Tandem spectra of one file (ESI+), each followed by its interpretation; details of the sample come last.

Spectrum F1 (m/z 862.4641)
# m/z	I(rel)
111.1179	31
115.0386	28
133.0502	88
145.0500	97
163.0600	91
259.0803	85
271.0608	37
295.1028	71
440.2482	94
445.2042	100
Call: Tentatively 1-Octen-3-yl primeveroside, C=CC(CCCCC)OC1OC(COC2OCC(O)C(O)C2O)C(O)C(O)C1O or a related isomer (C19H34O10, [2M+NH4]+). Another ion of the same compound would help confirm this. RT = 258 s

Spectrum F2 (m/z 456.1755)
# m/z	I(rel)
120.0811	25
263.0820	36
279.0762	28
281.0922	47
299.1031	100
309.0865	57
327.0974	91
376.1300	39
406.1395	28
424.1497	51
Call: Losses from the precursor: CH4O to 424.1497. Small ions: 120.0811 C8H10N+. No confident formula. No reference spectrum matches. RT = 272 s

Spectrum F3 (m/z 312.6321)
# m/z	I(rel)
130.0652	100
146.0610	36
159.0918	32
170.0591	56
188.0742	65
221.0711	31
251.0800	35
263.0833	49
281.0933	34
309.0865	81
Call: No confident formula. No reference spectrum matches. RT = 266 s

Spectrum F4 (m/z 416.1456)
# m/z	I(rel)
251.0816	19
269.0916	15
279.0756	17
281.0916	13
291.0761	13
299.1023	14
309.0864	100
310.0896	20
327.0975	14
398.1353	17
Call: Losses from the precursor: H2O to 398.1353. C20H22N3O7+; most likely C20H21N3O7 as [M+H]+. No structure assigned. RT = 265 s

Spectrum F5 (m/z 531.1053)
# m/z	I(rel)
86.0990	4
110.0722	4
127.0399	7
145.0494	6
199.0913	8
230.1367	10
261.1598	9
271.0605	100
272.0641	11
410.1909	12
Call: Ion formula C30H20NaO8+; adduct and structure open. A better scan would help confirm this. RT = 266 s.
Possible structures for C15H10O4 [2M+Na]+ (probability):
Daidzein, O=c1c(-c2ccc(O)cc2)coc2cc(O)ccc12, p=30%
Chrysin, O=c1cc(-c2ccccc2)oc2cc(O)cc(O)c12, p=4%
7,4'-Dihydroxyflavone, O=c1cc(-c2ccc(O)cc2)oc2cc(O)ccc12, p=3%
something else, p=63%

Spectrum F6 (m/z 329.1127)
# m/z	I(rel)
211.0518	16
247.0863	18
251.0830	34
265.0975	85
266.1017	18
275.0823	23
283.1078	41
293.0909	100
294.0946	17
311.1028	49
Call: Losses from the precursor: H2O to 311.1028, CH2O2 to 283.1078, 3 H2O to 275.0823, CH2O2 + H2O to 265.0975. C17H17N2O5+; most likely C17H16N2O5 as [M+H]+. No structure assigned. RT = 272 s.
Possible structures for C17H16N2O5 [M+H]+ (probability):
O=C(O)c1cc2c([nH]c3ccccc32)c(C(=O)CCC(O)CO)n1 (in silico), p=17%
something else, p=83%

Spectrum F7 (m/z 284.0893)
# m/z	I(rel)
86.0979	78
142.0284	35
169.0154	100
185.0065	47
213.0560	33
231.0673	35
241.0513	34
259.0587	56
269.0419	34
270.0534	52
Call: Ion formula C14H15NNaO4+; adduct and structure open. Another ion of the same compound would help confirm this. RT = 256 s

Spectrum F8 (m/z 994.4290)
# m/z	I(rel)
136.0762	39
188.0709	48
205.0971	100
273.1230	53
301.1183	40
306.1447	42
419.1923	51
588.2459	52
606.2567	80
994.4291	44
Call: Small ions: 136.0762 C8H10NO+. No confident formula. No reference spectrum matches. RT = 267 s

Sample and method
Source given for the study: food metagenome
Acquired on: maXis
This injection: material: Miso_fermented_soybean_paste; setting: solid material, frozen; method: C18 reverse phase UHPLC, ESI positive, Bruker maXis impact HD; extract: ethanol-water (19:1); food category: food_source_plant
Data set: GFOP - Food - Beverage - Data set 1
Keywords: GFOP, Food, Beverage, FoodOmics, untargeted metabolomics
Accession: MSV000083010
